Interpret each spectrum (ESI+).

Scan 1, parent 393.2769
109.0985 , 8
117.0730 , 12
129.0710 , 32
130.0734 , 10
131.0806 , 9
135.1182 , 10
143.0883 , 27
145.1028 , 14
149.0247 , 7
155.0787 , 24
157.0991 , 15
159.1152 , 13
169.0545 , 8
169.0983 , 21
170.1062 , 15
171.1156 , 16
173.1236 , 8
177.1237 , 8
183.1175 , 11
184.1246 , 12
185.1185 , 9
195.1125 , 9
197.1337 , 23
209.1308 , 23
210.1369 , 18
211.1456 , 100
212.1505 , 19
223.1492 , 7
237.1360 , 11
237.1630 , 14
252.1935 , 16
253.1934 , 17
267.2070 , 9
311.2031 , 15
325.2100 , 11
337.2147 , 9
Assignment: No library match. No confident formula. Small ions: 131.0806 C5H11N2O2+. tR 5.2 min.

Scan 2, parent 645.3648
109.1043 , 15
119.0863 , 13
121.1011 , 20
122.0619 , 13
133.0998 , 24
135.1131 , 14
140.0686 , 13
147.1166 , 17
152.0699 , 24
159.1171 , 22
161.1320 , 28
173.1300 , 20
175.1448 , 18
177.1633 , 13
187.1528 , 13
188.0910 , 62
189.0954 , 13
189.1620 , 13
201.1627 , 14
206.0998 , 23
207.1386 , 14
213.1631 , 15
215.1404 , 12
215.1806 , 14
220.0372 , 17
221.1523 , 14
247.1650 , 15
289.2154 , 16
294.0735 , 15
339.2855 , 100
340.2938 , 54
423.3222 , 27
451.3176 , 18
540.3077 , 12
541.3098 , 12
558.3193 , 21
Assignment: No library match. No confident formula. Small ions: 161.1320 C12H17+, 159.1171 C12H15+, 147.1166 C11H15+, 121.1011 C9H13+, 119.0863 C9H11+. tR 5.9 min.

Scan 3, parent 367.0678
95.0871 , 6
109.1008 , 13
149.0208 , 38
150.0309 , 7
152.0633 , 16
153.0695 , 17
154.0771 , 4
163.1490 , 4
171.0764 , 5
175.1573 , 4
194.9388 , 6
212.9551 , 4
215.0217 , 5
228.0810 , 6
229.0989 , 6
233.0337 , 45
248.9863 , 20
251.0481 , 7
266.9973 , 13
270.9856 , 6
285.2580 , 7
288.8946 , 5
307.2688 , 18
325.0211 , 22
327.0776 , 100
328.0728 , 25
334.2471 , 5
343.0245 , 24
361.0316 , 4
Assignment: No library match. No confident formula. Mass differences fit C3H6 to 325.0211. Small ions: 109.1008 C8H13+. tR 6.1 min.

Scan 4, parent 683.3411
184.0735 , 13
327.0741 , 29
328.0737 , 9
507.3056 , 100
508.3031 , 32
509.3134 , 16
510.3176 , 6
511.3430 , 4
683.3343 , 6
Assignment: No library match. Tentative formulas, best first: C39H47N4O7+, score 0.13. tR 6.1 min.

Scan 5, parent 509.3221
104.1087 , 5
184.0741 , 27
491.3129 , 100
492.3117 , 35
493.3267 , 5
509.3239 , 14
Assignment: Ion formula probably C30H46NaO5+. tR 6.6 min.
Peaks:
491.3129 C30H44NaO4+ (H2O lost)
509.3239 C30H46NaO5+ precursor

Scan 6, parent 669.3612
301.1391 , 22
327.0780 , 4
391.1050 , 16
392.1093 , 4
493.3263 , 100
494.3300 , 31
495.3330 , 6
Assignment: Ion formula probably C36H54NaO10+. tR 6.8 min.
Peaks:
301.1391 C16H22NaO4+
493.3263 C30H46NaO4+

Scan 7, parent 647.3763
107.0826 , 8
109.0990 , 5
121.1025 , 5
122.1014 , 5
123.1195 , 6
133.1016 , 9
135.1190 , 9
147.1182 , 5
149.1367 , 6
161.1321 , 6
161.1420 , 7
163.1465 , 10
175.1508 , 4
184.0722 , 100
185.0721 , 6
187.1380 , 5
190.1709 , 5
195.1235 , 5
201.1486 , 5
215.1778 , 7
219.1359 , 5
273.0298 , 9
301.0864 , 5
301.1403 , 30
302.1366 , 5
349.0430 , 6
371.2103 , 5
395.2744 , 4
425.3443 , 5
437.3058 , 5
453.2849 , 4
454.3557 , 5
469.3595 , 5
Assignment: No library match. No confident formula. Small ions: 161.1321 C12H17+, 133.1016 C10H13+. tR 6.8 min.

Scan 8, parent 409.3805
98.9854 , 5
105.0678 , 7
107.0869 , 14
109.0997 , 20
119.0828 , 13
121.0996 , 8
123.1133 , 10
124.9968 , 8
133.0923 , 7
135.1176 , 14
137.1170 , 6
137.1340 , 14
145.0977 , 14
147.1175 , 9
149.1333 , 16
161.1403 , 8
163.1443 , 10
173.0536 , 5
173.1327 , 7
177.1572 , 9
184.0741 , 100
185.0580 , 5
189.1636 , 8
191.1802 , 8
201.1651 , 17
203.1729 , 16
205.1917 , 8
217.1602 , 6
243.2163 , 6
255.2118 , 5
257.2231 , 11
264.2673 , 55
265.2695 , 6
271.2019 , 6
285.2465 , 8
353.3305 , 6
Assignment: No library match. Tentative formulas, best first: C25H49N2O2+, score 0.13. Small ions: 173.1327 C13H17+, 161.1403 C6H17N4O+, 149.1333 C11H17+, 147.1175 C11H15+, 135.1176 C10H15+. tR 7.8 min.

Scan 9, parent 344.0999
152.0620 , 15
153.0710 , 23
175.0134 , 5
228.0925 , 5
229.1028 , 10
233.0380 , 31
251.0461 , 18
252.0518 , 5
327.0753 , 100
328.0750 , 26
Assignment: Reads as metal adduct ion. tR 13.4 min.

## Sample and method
Source given for the study: animalia
Mass spectrometer: maXis
Preparation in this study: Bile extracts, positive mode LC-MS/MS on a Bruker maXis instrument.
Method: positive mode LC-MS/MS, maXis
Material: bile
Data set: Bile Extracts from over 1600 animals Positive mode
